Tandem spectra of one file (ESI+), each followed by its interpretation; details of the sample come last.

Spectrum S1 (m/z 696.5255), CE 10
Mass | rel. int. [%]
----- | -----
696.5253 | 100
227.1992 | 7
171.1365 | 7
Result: The ion is C36H74NO11+. This scan alone may not settle the call.

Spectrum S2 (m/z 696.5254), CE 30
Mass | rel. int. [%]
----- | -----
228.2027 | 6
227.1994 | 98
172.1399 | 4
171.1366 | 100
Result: The ion is C36H74NO11+. This scan alone may not settle the call.

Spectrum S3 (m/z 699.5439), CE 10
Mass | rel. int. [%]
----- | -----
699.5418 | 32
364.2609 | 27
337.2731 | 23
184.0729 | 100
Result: Likely formula C39H75N2O6P ([M+H]+, ion C39H76N2O6P+). Likely class: Sphingolipids. Confidence 0.72.
Annotated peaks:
  184.0729 = C5H15NO4P+
  337.2731 = C21H37O3+
  364.2609 = C18H39NO4P+
  699.5418 = precursor

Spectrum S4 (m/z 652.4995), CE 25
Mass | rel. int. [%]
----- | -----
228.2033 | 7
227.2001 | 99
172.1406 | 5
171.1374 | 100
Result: Tentatively CCCCCCCCCCCC(=O)OCCOCCOCCOCCOCCOCCOCCOC(=O)CCCCCCC or a related isomer (C34H66O10, [M+NH4]+). Likely class: Fatty Acyls. Confidence 0.68.
Annotated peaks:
  171.1374 = C10H19O2+
  227.2001 = C14H27O2+
Structure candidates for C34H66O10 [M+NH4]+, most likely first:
  CCCCCCCCCCCC(=O)OCCOCCOCCOCCOCCOCCOCCOC(=O)CCCCCCC 68%
  not listed 32%

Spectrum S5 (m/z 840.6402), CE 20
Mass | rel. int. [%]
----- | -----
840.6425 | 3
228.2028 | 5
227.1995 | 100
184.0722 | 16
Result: Tentative composition C44H90NO13+.

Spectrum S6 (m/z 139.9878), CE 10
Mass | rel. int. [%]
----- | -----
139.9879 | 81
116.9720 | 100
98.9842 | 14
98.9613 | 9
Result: Reads as inorganic or metal-containing ion. This scan alone may not settle the call. Confidence 0.77.

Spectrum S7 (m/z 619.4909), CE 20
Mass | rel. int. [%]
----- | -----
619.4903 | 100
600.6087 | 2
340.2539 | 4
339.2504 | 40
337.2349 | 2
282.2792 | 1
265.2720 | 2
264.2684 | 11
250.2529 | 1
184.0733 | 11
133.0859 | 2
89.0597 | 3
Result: Tentative composition C36H68NaO6+. Confidence 0.61.
Annotated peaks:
  184.0733 = C9H12O4+•
  337.2349 = C18H34NaO4+
  339.2504 = C18H36NaO4+
  619.4903 = precursor

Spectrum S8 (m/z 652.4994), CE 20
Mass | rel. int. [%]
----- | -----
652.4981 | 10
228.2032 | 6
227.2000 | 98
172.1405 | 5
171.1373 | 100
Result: Tentatively CCCCCCCCCCCC(=O)OCCOCCOCCOCCOCCOCCOCCOC(=O)CCCCCCC or a related isomer (C34H66O10, [M+NH4]+). Confidence 0.68.
Annotated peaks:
  171.1373 = C10H19O2+
  227.2000 = C14H27O2+
  652.4981 = precursor
Structure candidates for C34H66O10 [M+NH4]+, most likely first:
  CCCCCCCCCCCC(=O)OCCOCCOCCOCCOCCOCCOCCOC(=O)CCCCCCC 68%
  not listed 32%

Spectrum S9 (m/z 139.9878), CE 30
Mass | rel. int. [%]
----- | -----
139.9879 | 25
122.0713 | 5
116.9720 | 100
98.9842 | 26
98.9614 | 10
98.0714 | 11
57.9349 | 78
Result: Reads as inorganic or metal-containing ion. Confidence 0.80.

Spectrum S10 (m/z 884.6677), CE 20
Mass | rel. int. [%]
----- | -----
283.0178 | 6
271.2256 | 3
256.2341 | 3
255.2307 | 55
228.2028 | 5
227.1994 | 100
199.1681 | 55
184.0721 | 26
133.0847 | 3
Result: The ion is C46H94NO14+.

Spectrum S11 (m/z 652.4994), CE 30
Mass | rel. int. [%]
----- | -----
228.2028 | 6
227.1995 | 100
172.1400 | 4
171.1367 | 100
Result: The ion is C34H70NO10+.

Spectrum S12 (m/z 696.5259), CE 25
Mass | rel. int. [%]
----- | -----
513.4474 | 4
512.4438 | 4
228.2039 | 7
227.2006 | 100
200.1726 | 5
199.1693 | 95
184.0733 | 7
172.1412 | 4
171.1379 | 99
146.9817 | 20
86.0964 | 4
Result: Tentatively CCCCCCCCCCCC(=O)OCCOCCOCCOCCOCCOCCOCCOCCOC(=O)CCCCCCC or a related isomer (C36H70O11, [M+NH4]+). Confidence 0.56.
Annotated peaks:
  171.1379 = C10H19O2+
  199.1693 = C12H23O2+
  227.2006 = C14H27O2+
Structure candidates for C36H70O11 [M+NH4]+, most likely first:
  CCCCCCCCCCCC(=O)OCCOCCOCCOCCOCCOCCOCCOCCOC(=O)CCCCCCC 56%
  CCCCCCCCCCCC(=O)OCCOCCOCCOCCOCCOCCOCCOCCOC(=O)C(CC)CCCC 13%
  not listed 31%

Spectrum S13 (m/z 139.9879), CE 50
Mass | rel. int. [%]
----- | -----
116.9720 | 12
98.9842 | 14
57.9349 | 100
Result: Reads as inorganic or metal-containing ion. Confidence 0.80.

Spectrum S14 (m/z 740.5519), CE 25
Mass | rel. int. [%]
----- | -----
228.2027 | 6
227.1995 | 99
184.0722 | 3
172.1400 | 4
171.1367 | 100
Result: Tentative composition C38H78NO12+.

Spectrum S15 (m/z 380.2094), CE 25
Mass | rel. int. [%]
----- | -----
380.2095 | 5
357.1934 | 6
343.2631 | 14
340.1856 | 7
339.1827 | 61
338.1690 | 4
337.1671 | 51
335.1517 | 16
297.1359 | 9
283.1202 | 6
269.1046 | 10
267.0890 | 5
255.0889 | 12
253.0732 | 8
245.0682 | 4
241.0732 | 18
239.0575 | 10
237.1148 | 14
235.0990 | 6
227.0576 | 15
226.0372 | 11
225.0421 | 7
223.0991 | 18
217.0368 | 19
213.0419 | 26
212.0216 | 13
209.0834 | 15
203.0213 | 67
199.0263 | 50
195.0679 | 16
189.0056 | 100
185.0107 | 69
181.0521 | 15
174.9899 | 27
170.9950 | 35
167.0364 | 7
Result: Reads as metal adduct ion. Confidence 0.87.

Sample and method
Organism listed for the study: Homo sapiens
Data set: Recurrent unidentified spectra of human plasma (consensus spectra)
